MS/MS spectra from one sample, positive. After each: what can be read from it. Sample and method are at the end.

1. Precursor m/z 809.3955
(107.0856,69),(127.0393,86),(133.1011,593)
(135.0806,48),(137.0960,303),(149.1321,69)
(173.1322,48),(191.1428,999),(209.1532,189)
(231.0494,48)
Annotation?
Ion formula probably C41H61O16+. This scan alone may not settle the call. Estimated probability 0.75. It comes off at 5.9 min.
Peaks: m/z 107.0856 C8H11+; m/z 127.0393 C6H7O3+; m/z 133.1011 C10H13+; m/z 135.0806 C9H11O+; m/z 137.0960 C9H13O+; m/z 149.1321 C11H17+; m/z 173.1322 C13H17+; m/z 191.1428 C13H19O+; m/z 209.1532 C13H21O2+; m/z 231.0494 C9H11O7+

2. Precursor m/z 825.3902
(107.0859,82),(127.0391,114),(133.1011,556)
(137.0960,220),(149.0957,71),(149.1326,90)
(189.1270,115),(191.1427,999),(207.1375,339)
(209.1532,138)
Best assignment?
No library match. No formula scored well. By mass alone: 149.1326 C11H17+, 133.1011 C10H13+, 127.0391 C6H7O3+, 107.0859 C8H11+. It comes off at 5.5 min.

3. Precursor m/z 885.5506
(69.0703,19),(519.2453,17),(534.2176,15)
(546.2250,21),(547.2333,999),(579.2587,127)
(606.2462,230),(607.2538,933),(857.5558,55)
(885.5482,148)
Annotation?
[M+H]+ of C55H72N4O6; a weak lead is Pheophytin-b, C=Cc1c(C)c2cc3nc(c4c5[nH]c(cc6nc(cc1[nH]2)C(C=O)=C6CC)c(C)c5C(=O)C4C(=O)OC)C(CCC(=O)OCC=C(C)CCCC(C)CCCC(C)CCCC(C)C)C3C or something close to it. Likely class: Tetrapyrroles and derivatives. Estimated probability 0.67. It comes off at 7.5 min.
Possible structures for C55H72N4O6 [M+H]+ (probability): Pheophytin-b, C=Cc1c(C)c2cc3nc(c4c5[nH]c(cc6nc(cc1[nH]2)C(C=O)=C6CC)c(C)c5C(=O)C4C(=O)OC)C(CCC(=O)OCC=C(C)CCCC(C)CCCC(C)CCCC(C)C)C3C 0.67; none of these 0.33
Peaks: m/z 547.2333 C33H31N4O4+; m/z 579.2587 C34H35N4O5+; m/z 606.2462 C35H34N4O6+•; m/z 607.2538 C35H35N4O6+; m/z 857.5558 C54H73N4O5+; m/z 885.5482 precursor

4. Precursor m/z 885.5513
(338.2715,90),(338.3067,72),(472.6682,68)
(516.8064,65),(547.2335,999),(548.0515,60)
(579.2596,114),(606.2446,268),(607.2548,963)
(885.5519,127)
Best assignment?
[M+H]+ of C55H72N4O6; a weak lead is Pheophytin-b, C=Cc1c(C)c2cc3nc(c4c5[nH]c(cc6nc(cc1[nH]2)C(C=O)=C6CC)c(C)c5C(=O)C4C(=O)OC)C(CCC(=O)OCC=C(C)CCCC(C)CCCC(C)CCCC(C)C)C3C or something close to it. Likely class: Tetrapyrroles and derivatives. Estimated probability 0.65. It comes off at 7.4 min.
Possible structures for C55H72N4O6 [M+H]+ (probability): Pheophytin-b, C=Cc1c(C)c2cc3nc(c4c5[nH]c(cc6nc(cc1[nH]2)C(C=O)=C6CC)c(C)c5C(=O)C4C(=O)OC)C(CCC(=O)OCC=C(C)CCCC(C)CCCC(C)CCCC(C)C)C3C 0.65; none of these 0.35
Peaks: m/z 338.3067 C21H40NO2+; m/z 547.2335 C33H31N4O4+; m/z 579.2596 C34H35N4O5+; m/z 607.2548 C35H35N4O6+; m/z 885.5519 precursor

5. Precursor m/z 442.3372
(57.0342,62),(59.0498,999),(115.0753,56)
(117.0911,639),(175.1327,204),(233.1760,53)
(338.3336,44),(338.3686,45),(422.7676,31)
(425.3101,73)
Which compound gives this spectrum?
[M+NH4]+ of C21H44O8, probably PPG (7), CC(O)COC(C)COC(C)COC(C)COC(C)COC(C)COC(C)CO. Likely class: Organooxygen compounds. Estimated probability 0.85. It comes off at 6.2 min.
Possible structures for C21H44O8 [M+NH4]+ (probability): PPG (7), CC(O)COC(C)COC(C)COC(C)COC(C)COC(C)COC(C)CO 0.85; CC(O)COCC(C)OCC(C)OCC(C)OCC(C)OCC(C)OCC(C)O 0.03; none of these 0.12
Peaks: m/z 57.0342 C3H5O+; m/z 59.0498 C3H7O+; m/z 115.0753 C6H11O2+; m/z 117.0911 C6H13O2+; m/z 175.1327 C9H19O3+; m/z 233.1760 C12H25O4+; m/z 425.3101 C21H45O8+

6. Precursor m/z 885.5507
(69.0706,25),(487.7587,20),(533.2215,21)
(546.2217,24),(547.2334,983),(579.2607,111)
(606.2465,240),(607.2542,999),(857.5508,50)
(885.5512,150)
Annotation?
[M+H]+ of C55H72N4O6; a weak lead is Pheophytin-b, C=Cc1c(C)c2cc3nc(c4c5[nH]c(cc6nc(cc1[nH]2)C(C=O)=C6CC)c(C)c5C(=O)C4C(=O)OC)C(CCC(=O)OCC=C(C)CCCC(C)CCCC(C)CCCC(C)C)C3C or something close to it. Likely class: Tetrapyrroles and derivatives. Estimated probability 0.67. It comes off at 7.5 min.
Possible structures for C55H72N4O6 [M+H]+ (probability): Pheophytin-b, C=Cc1c(C)c2cc3nc(c4c5[nH]c(cc6nc(cc1[nH]2)C(C=O)=C6CC)c(C)c5C(=O)C4C(=O)OC)C(CCC(=O)OCC=C(C)CCCC(C)CCCC(C)CCCC(C)C)C3C 0.67; none of these 0.33
Peaks: m/z 547.2334 C33H31N4O4+; m/z 579.2607 C34H35N4O5+; m/z 606.2465 C35H34N4O6+•; m/z 607.2542 C35H35N4O6+; m/z 885.5512 precursor

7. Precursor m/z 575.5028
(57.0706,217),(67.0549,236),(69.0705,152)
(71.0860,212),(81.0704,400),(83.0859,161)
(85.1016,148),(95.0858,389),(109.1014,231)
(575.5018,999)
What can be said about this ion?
C37H67O4+; most likely C37H68O5 as [M+H-H2O]+. No structure assigned. Likely class: Glycerolipids. Estimated probability 0.86. It comes off at 7.3 min.
Peaks: m/z 57.0706 C4H9+; m/z 67.0549 C5H7+; m/z 69.0705 C5H9+; m/z 71.0860 C5H11+; m/z 81.0704 C6H9+; m/z 83.0859 C6H11+; m/z 85.1016 C6H13+; m/z 95.0858 C7H11+; m/z 109.1014 C8H13+; m/z 575.5018 precursor

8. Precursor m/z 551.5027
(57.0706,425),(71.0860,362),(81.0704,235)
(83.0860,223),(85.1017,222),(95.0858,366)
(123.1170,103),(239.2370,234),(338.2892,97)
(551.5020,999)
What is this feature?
Ion formula probably C35H67O4+. It comes off at 7.4 min.
Peaks: m/z 57.0706 C4H9+; m/z 71.0860 C5H11+; m/z 81.0704 C6H9+; m/z 83.0860 C6H11+; m/z 85.1017 C6H13+; m/z 95.0858 C7H11+; m/z 123.1170 C9H15+; m/z 239.2370 C16H31O+; m/z 551.5020 precursor

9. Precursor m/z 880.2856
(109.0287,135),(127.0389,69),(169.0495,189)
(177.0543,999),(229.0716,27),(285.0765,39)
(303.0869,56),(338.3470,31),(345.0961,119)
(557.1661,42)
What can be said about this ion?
[M+NH4]+ of C40H46O21; a weak lead is COc1cc(C=CC(=O)OCC2OC(COC(C)=O)(OC3OC(COC(C)=O)C(O)C(OC(C)=O)C3OC(C)=O)C(OC(=O)C=Cc3ccc(O)c(OC)c3)C2O)ccc1O or something close to it. Likely class: Carboxylic acids and derivatives. Estimated probability 0.53. It comes off at 6.8 min.
Possible structures for C40H46O21 [M+NH4]+ (probability): COc1cc(C=CC(=O)OCC2OC(COC(C)=O)(OC3OC(COC(C)=O)C(OC(C)=O)C(O)C3OC(C)=O)C(OC(=O)C=Cc3ccc(O)c(OC)c3)C2O)ccc1O 0.30; COc1cc(C=CC(=O)OCC2OC(COC(C)=O)(OC3OC(COC(C)=O)C(O)C(OC(C)=O)C3OC(C)=O)C(OC(=O)C=Cc3ccc(O)c(OC)c3)C2O)ccc1O 0.19; COc1cc(C=CC(=O)OCC2OC(COC(C)=O)(OC3OC(COC(C)=O)C(OC(C)=O)C(OC(C)=O)C3O)C(OC(=O)C=Cc3ccc(O)c(OC)c3)C2O)ccc1O 0.09; none of these 0.42
Peaks: m/z 109.0287 C6H5O2+; m/z 127.0389 C6H7O3+; m/z 169.0495 C8H9O4+; m/z 177.0543 C10H9O3+; m/z 303.0869 C16H15O6+; m/z 345.0961 C18H17O7+; m/z 557.1661 C28H29O12+

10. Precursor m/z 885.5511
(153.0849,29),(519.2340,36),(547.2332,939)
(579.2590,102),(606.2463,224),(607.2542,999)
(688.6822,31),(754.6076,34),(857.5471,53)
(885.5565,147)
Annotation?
[M+H]+ of C55H72N4O6; a weak lead is Pheophytin-b, C=Cc1c(C)c2cc3nc(c4c5[nH]c(cc6nc(cc1[nH]2)C(C=O)=C6CC)c(C)c5C(=O)C4C(=O)OC)C(CCC(=O)OCC=C(C)CCCC(C)CCCC(C)CCCC(C)C)C3C or something close to it. Likely class: Tetrapyrroles and derivatives. Estimated probability 0.66. It comes off at 7.4 min.
Possible structures for C55H72N4O6 [M+H]+ (probability): Pheophytin-b, C=Cc1c(C)c2cc3nc(c4c5[nH]c(cc6nc(cc1[nH]2)C(C=O)=C6CC)c(C)c5C(=O)C4C(=O)OC)C(CCC(=O)OCC=C(C)CCCC(C)CCCC(C)CCCC(C)C)C3C 0.66; none of these 0.34
Peaks: m/z 547.2332 C33H31N4O4+; m/z 579.2590 C34H35N4O5+; m/z 606.2463 C35H34N4O6+•; m/z 607.2542 C35H35N4O6+; m/z 885.5565 precursor

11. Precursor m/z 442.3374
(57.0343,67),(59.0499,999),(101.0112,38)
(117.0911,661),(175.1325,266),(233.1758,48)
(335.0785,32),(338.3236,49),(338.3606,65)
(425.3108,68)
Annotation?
[M+NH4]+ of C21H44O8, probably PPG (7), CC(O)COC(C)COC(C)COC(C)COC(C)COC(C)COC(C)CO. Likely class: Organooxygen compounds. Estimated probability 0.85. It comes off at 6.1 min.
Possible structures for C21H44O8 [M+NH4]+ (probability): PPG (7), CC(O)COC(C)COC(C)COC(C)COC(C)COC(C)COC(C)CO 0.85; CC(O)COCC(C)OCC(C)OCC(C)OCC(C)OCC(C)OCC(C)O 0.03; none of these 0.12
Peaks: m/z 57.0343 C3H5O+; m/z 59.0499 C3H7O+; m/z 117.0911 C6H13O2+; m/z 175.1325 C9H19O3+; m/z 233.1758 C12H25O4+; m/z 425.3108 C21H45O8+

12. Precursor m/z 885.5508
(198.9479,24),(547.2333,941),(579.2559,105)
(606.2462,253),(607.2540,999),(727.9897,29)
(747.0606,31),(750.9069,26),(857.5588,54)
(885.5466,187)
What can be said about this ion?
[M+H]+ of C55H72N4O6; a weak lead is Pheophytin-b, C=Cc1c(C)c2cc3nc(c4c5[nH]c(cc6nc(cc1[nH]2)C(C=O)=C6CC)c(C)c5C(=O)C4C(=O)OC)C(CCC(=O)OCC=C(C)CCCC(C)CCCC(C)CCCC(C)C)C3C or something close to it. Likely class: Tetrapyrroles and derivatives. Estimated probability 0.66. It comes off at 7.4 min.
Possible structures for C55H72N4O6 [M+H]+ (probability): Pheophytin-b, C=Cc1c(C)c2cc3nc(c4c5[nH]c(cc6nc(cc1[nH]2)C(C=O)=C6CC)c(C)c5C(=O)C4C(=O)OC)C(CCC(=O)OCC=C(C)CCCC(C)CCCC(C)CCCC(C)C)C3C 0.66; none of these 0.34
Peaks: m/z 547.2333 C33H31N4O4+; m/z 606.2462 C35H34N4O6+•; m/z 607.2540 C35H35N4O6+; m/z 857.5588 C54H73N4O5+; m/z 885.5466 precursor

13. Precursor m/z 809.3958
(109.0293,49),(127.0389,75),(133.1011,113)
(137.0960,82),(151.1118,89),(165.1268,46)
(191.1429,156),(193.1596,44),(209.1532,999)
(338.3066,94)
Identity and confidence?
Ion formula probably C41H61O16+. This scan alone may not settle the call. Estimated probability 0.74. It comes off at 5.8 min.
Peaks: m/z 109.0293 C6H5O2+; m/z 127.0389 C6H7O3+; m/z 133.1011 C10H13+; m/z 137.0960 C9H13O+; m/z 151.1118 C10H15O+; m/z 165.1268 C11H17O+; m/z 191.1429 C13H19O+; m/z 193.1596 C13H21O+; m/z 209.1532 C13H21O2+

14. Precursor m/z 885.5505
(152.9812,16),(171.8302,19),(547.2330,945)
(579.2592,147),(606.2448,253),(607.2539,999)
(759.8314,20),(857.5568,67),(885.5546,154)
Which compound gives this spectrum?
[M+H]+ of C55H72N4O6; a weak lead is Pheophytin-b, C=Cc1c(C)c2cc3nc(c4c5[nH]c(cc6nc(cc1[nH]2)C(C=O)=C6CC)c(C)c5C(=O)C4C(=O)OC)C(CCC(=O)OCC=C(C)CCCC(C)CCCC(C)CCCC(C)C)C3C or something close to it. Likely class: Tetrapyrroles and derivatives. Estimated probability 0.67. It comes off at 7.5 min.
Possible structures for C55H72N4O6 [M+H]+ (probability): Pheophytin-b, C=Cc1c(C)c2cc3nc(c4c5[nH]c(cc6nc(cc1[nH]2)C(C=O)=C6CC)c(C)c5C(=O)C4C(=O)OC)C(CCC(=O)OCC=C(C)CCCC(C)CCCC(C)CCCC(C)C)C3C 0.67; none of these 0.33
Peaks: m/z 547.2330 C33H31N4O4+; m/z 579.2592 C34H35N4O5+; m/z 606.2448 C35H34N4O6+•; m/z 607.2539 C35H35N4O6+; m/z 857.5568 C54H73N4O5+; m/z 885.5546 precursor

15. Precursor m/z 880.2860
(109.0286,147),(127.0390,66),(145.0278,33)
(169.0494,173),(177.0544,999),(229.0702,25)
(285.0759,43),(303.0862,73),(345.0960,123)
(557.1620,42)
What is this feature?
[M+NH4]+ of C40H46O21; a weak lead is COc1cc(C=CC(=O)OCC2OC(COC(C)=O)(OC3OC(COC(C)=O)C(O)C(OC(C)=O)C3OC(C)=O)C(OC(=O)C=Cc3ccc(O)c(OC)c3)C2O)ccc1O or something close to it. Likely class: Carboxylic acids and derivatives. Estimated probability 0.53. It comes off at 6.8 min.
Possible structures for C40H46O21 [M+NH4]+ (probability): COc1cc(C=CC(=O)OCC2OC(COC(C)=O)(OC3OC(COC(C)=O)C(OC(C)=O)C(O)C3OC(C)=O)C(OC(=O)C=Cc3ccc(O)c(OC)c3)C2O)ccc1O 0.30; COc1cc(C=CC(=O)OCC2OC(COC(C)=O)(OC3OC(COC(C)=O)C(O)C(OC(C)=O)C3OC(C)=O)C(OC(=O)C=Cc3ccc(O)c(OC)c3)C2O)ccc1O 0.19; COc1cc(C=CC(=O)OCC2OC(COC(C)=O)(OC3OC(COC(C)=O)C(OC(C)=O)C(OC(C)=O)C3O)C(OC(=O)C=Cc3ccc(O)c(OC)c3)C2O)ccc1O 0.09; none of these 0.42
Peaks: m/z 109.0286 C6H5O2+; m/z 127.0390 C6H7O3+; m/z 169.0494 C8H9O4+; m/z 177.0544 C10H9O3+; m/z 285.0759 C16H13O5+; m/z 303.0862 C16H15O6+; m/z 345.0960 C18H17O7+

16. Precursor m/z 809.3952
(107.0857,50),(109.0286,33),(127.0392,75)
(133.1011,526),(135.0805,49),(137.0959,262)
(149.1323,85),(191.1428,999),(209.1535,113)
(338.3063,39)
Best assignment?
Ion formula probably C41H61O16+. This scan alone may not settle the call. Estimated probability 0.76. It comes off at 5.9 min.
Peaks: m/z 107.0857 C8H11+; m/z 127.0392 C6H7O3+; m/z 133.1011 C10H13+; m/z 135.0805 C9H11O+; m/z 137.0959 C9H13O+; m/z 149.1323 C11H17+; m/z 191.1428 C13H19O+; m/z 209.1535 C13H21O2+

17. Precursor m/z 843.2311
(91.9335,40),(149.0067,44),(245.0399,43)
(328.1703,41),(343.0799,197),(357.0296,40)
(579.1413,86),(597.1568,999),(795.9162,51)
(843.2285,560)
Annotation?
[M+Na]+ of C38H44O20; a weak lead is COc1cc(C=CC(=O)OCC2OC(COC(C)=O)(OC3OC(COC(C)=O)C(O)C(O)C3O)C(OC(=O)C=Cc3ccc(O)c(OC)c3)C2OC(C)=O)ccc1O or something close to it. Likely class: Carboxylic acids and derivatives. Estimated probability 0.51. It comes off at 6.3 min.
Peaks: m/z 149.0067 C2H6NaO6+; m/z 597.1568 C28H30NaO13+; m/z 843.2285 precursor

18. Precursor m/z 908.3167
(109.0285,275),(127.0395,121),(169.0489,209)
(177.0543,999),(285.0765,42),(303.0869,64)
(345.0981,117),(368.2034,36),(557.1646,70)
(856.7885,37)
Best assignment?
C42H54NO21+; most likely C42H50O21 as [M+NH4]+. No structure assigned. Likely class: Carboxylic acids and derivatives. Estimated probability 0.90. It comes off at 6.8 min.
Peaks: m/z 109.0285 C6H5O2+; m/z 127.0395 C6H7O3+; m/z 169.0489 C8H9O4+; m/z 177.0543 C10H9O3+; m/z 285.0765 C16H13O5+; m/z 303.0869 C16H15O6+; m/z 345.0981 C18H17O7+; m/z 557.1646 C28H29O12+

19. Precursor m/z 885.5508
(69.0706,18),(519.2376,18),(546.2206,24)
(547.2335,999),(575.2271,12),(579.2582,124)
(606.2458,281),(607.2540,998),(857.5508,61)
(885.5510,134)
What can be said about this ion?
[M+H]+ of C55H72N4O6; a weak lead is Pheophytin-b, C=Cc1c(C)c2cc3nc(c4c5[nH]c(cc6nc(cc1[nH]2)C(C=O)=C6CC)c(C)c5C(=O)C4C(=O)OC)C(CCC(=O)OCC=C(C)CCCC(C)CCCC(C)CCCC(C)C)C3C or something close to it. Likely class: Tetrapyrroles and derivatives. Estimated probability 0.67. It comes off at 7.6 min.
Possible structures for C55H72N4O6 [M+H]+ (probability): Pheophytin-b, C=Cc1c(C)c2cc3nc(c4c5[nH]c(cc6nc(cc1[nH]2)C(C=O)=C6CC)c(C)c5C(=O)C4C(=O)OC)C(CCC(=O)OCC=C(C)CCCC(C)CCCC(C)CCCC(C)C)C3C 0.67; none of these 0.33
Peaks: m/z 547.2335 C33H31N4O4+; m/z 579.2582 C34H35N4O5+; m/z 606.2458 C35H34N4O6+•; m/z 607.2540 C35H35N4O6+; m/z 885.5510 precursor

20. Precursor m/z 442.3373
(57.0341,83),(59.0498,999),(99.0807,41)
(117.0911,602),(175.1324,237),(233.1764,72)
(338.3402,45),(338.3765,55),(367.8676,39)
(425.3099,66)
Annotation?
[M+NH4]+ of C21H44O8, probably PPG (7), CC(O)COC(C)COC(C)COC(C)COC(C)COC(C)COC(C)CO. Likely class: Organooxygen compounds. Estimated probability 0.85. It comes off at 6.2 min.
Possible structures for C21H44O8 [M+NH4]+ (probability): PPG (7), CC(O)COC(C)COC(C)COC(C)COC(C)COC(C)COC(C)CO 0.85; CC(O)COCC(C)OCC(C)OCC(C)OCC(C)OCC(C)OCC(C)O 0.03; none of these 0.12
Peaks: m/z 57.0341 C3H5O+; m/z 59.0498 C3H7O+; m/z 99.0807 C6H11O+; m/z 117.0911 C6H13O2+; m/z 175.1324 C9H19O3+; m/z 425.3099 C21H45O8+

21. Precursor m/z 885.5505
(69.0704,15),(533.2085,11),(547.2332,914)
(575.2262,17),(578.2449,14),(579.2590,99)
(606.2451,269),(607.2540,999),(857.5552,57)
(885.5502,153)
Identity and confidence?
[M+H]+ of C55H72N4O6; a weak lead is Pheophytin-b, C=Cc1c(C)c2cc3nc(c4c5[nH]c(cc6nc(cc1[nH]2)C(C=O)=C6CC)c(C)c5C(=O)C4C(=O)OC)C(CCC(=O)OCC=C(C)CCCC(C)CCCC(C)CCCC(C)C)C3C or something close to it. Likely class: Tetrapyrroles and derivatives. Estimated probability 0.67. It comes off at 7.6 min.
Possible structures for C55H72N4O6 [M+H]+ (probability): Pheophytin-b, C=Cc1c(C)c2cc3nc(c4c5[nH]c(cc6nc(cc1[nH]2)C(C=O)=C6CC)c(C)c5C(=O)C4C(=O)OC)C(CCC(=O)OCC=C(C)CCCC(C)CCCC(C)CCCC(C)C)C3C 0.67; none of these 0.33
Peaks: m/z 547.2332 C33H31N4O4+; m/z 579.2590 C34H35N4O5+; m/z 606.2451 C35H34N4O6+•; m/z 607.2540 C35H35N4O6+; m/z 857.5552 C54H73N4O5+; m/z 885.5502 precursor

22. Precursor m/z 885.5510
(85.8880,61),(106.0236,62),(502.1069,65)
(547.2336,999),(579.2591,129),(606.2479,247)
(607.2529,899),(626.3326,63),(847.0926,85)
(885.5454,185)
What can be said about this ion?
[M+H]+ of C55H72N4O6; a weak lead is Pheophytin-b, C=Cc1c(C)c2cc3nc(c4c5[nH]c(cc6nc(cc1[nH]2)C(C=O)=C6CC)c(C)c5C(=O)C4C(=O)OC)C(CCC(=O)OCC=C(C)CCCC(C)CCCC(C)CCCC(C)C)C3C or something close to it. Likely class: Tetrapyrroles and derivatives. Estimated probability 0.65. It comes off at 7.4 min.
Possible structures for C55H72N4O6 [M+H]+ (probability): Pheophytin-b, C=Cc1c(C)c2cc3nc(c4c5[nH]c(cc6nc(cc1[nH]2)C(C=O)=C6CC)c(C)c5C(=O)C4C(=O)OC)C(CCC(=O)OCC=C(C)CCCC(C)CCCC(C)CCCC(C)C)C3C 0.65; none of these 0.35
Peaks: m/z 547.2336 C33H31N4O4+; m/z 579.2591 C34H35N4O5+; m/z 606.2479 C35H34N4O6+•; m/z 607.2529 C35H35N4O6+; m/z 885.5454 precursor

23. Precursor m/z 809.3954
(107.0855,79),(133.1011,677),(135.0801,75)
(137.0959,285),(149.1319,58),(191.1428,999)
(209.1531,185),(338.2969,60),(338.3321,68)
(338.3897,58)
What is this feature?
Ion formula probably C41H61O16+. This scan alone may not settle the call. Estimated probability 0.76. It comes off at 5.9 min.
Peaks: m/z 107.0855 C8H11+; m/z 133.1011 C10H13+; m/z 135.0801 C9H11O+; m/z 137.0959 C9H13O+; m/z 149.1319 C11H17+; m/z 191.1428 C13H19O+; m/z 209.1531 C13H21O2+

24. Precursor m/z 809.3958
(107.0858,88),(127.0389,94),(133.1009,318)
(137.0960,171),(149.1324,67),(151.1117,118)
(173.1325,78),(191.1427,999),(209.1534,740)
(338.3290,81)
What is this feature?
Ion formula probably C41H61O16+. This scan alone may not settle the call. Estimated probability 0.74. It comes off at 5.9 min.
Peaks: m/z 107.0858 C8H11+; m/z 127.0389 C6H7O3+; m/z 133.1009 C10H13+; m/z 137.0960 C9H13O+; m/z 149.1324 C11H17+; m/z 151.1117 C10H15O+; m/z 173.1325 C13H17+; m/z 191.1427 C13H19O+; m/z 209.1534 C13H21O2+

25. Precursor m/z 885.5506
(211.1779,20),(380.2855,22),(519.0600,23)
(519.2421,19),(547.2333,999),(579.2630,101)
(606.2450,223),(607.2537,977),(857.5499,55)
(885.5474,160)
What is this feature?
[M+H]+ of C55H72N4O6; a weak lead is Pheophytin-b, C=Cc1c(C)c2cc3nc(c4c5[nH]c(cc6nc(cc1[nH]2)C(C=O)=C6CC)c(C)c5C(=O)C4C(=O)OC)C(CCC(=O)OCC=C(C)CCCC(C)CCCC(C)CCCC(C)C)C3C or something close to it. Likely class: Tetrapyrroles and derivatives. Estimated probability 0.66. It comes off at 7.5 min.
Possible structures for C55H72N4O6 [M+H]+ (probability): Pheophytin-b, C=Cc1c(C)c2cc3nc(c4c5[nH]c(cc6nc(cc1[nH]2)C(C=O)=C6CC)c(C)c5C(=O)C4C(=O)OC)C(CCC(=O)OCC=C(C)CCCC(C)CCCC(C)CCCC(C)C)C3C 0.66; none of these 0.34
Peaks: m/z 547.2333 C33H31N4O4+; m/z 579.2630 C34H35N4O5+; m/z 606.2450 C35H34N4O6+•; m/z 607.2537 C35H35N4O6+; m/z 885.5474 precursor

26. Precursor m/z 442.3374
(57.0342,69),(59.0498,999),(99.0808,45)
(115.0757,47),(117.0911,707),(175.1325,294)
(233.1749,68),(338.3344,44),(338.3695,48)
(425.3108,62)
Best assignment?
[M+NH4]+ of C21H44O8, probably PPG (7), CC(O)COC(C)COC(C)COC(C)COC(C)COC(C)COC(C)CO. Likely class: Organooxygen compounds. Estimated probability 0.86. It comes off at 6.2 min.
Possible structures for C21H44O8 [M+NH4]+ (probability): PPG (7), CC(O)COC(C)COC(C)COC(C)COC(C)COC(C)COC(C)CO 0.86; CC(O)COCC(C)OCC(C)OCC(C)OCC(C)OCC(C)OCC(C)O 0.03; none of these 0.11
Peaks: m/z 57.0342 C3H5O+; m/z 59.0498 C3H7O+; m/z 99.0808 C6H11O+; m/z 115.0757 C6H11O2+; m/z 117.0911 C6H13O2+; m/z 175.1325 C9H19O3+; m/z 233.1749 C12H25O4+; m/z 425.3108 C21H45O8+

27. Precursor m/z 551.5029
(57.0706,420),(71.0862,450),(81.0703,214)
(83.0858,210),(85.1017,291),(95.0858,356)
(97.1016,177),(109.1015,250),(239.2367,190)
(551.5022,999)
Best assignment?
Ion formula probably C35H67O4+. It comes off at 7.4 min.
Peaks: m/z 57.0706 C4H9+; m/z 71.0862 C5H11+; m/z 81.0703 C6H9+; m/z 83.0858 C6H11+; m/z 85.1017 C6H13+; m/z 95.0858 C7H11+; m/z 97.1016 C7H13+; m/z 109.1015 C8H13+; m/z 239.2367 C16H31O+; m/z 551.5022 precursor

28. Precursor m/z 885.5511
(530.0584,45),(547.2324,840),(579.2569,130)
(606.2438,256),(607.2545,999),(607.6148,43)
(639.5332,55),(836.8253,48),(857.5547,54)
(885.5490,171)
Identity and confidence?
[M+H]+ of C55H72N4O6; a weak lead is Pheophytin-b, C=Cc1c(C)c2cc3nc(c4c5[nH]c(cc6nc(cc1[nH]2)C(C=O)=C6CC)c(C)c5C(=O)C4C(=O)OC)C(CCC(=O)OCC=C(C)CCCC(C)CCCC(C)CCCC(C)C)C3C or something close to it. Likely class: Tetrapyrroles and derivatives. Estimated probability 0.65. It comes off at 7.4 min.
Possible structures for C55H72N4O6 [M+H]+ (probability): Pheophytin-b, C=Cc1c(C)c2cc3nc(c4c5[nH]c(cc6nc(cc1[nH]2)C(C=O)=C6CC)c(C)c5C(=O)C4C(=O)OC)C(CCC(=O)OCC=C(C)CCCC(C)CCCC(C)CCCC(C)C)C3C 0.65; none of these 0.35
Peaks: m/z 547.2324 C33H31N4O4+; m/z 607.2545 C35H35N4O6+; m/z 857.5547 C54H73N4O5+; m/z 885.5490 precursor

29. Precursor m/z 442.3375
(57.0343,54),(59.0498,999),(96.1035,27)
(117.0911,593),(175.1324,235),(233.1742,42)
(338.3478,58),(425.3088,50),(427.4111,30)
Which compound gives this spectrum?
[M+NH4]+ of C21H44O8, probably PPG (7), CC(O)COC(C)COC(C)COC(C)COC(C)COC(C)COC(C)CO. Likely class: Organooxygen compounds. Estimated probability 0.86. It comes off at 6.2 min.
Possible structures for C21H44O8 [M+NH4]+ (probability): PPG (7), CC(O)COC(C)COC(C)COC(C)COC(C)COC(C)COC(C)CO 0.86; CC(O)COCC(C)OCC(C)OCC(C)OCC(C)OCC(C)OCC(C)O 0.03; none of these 0.11
Peaks: m/z 57.0343 C3H5O+; m/z 59.0498 C3H7O+; m/z 117.0911 C6H13O2+; m/z 175.1324 C9H19O3+; m/z 233.1742 C12H25O4+

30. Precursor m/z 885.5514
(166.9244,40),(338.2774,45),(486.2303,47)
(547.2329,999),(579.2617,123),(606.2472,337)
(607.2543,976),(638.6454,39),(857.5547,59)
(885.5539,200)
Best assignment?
[M+H]+ of C55H72N4O6; a weak lead is Pheophytin-b, C=Cc1c(C)c2cc3nc(c4c5[nH]c(cc6nc(cc1[nH]2)C(C=O)=C6CC)c(C)c5C(=O)C4C(=O)OC)C(CCC(=O)OCC=C(C)CCCC(C)CCCC(C)CCCC(C)C)C3C or something close to it. Likely class: Tetrapyrroles and derivatives. Estimated probability 0.66. It comes off at 7.4 min.
Possible structures for C55H72N4O6 [M+H]+ (probability): Pheophytin-b, C=Cc1c(C)c2cc3nc(c4c5[nH]c(cc6nc(cc1[nH]2)C(C=O)=C6CC)c(C)c5C(=O)C4C(=O)OC)C(CCC(=O)OCC=C(C)CCCC(C)CCCC(C)CCCC(C)C)C3C 0.66; none of these 0.34
Peaks: m/z 547.2329 C33H31N4O4+; m/z 579.2617 C34H35N4O5+; m/z 606.2472 C35H34N4O6+•; m/z 607.2543 C35H35N4O6+; m/z 857.5547 C54H73N4O5+; m/z 885.5539 precursor

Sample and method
Species: Adenium obesum
Instrument: Orbitrap Fusion
Setting: botanical garden, adult live plants
Material: leaf
Title: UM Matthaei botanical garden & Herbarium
Tags: Plant peptides
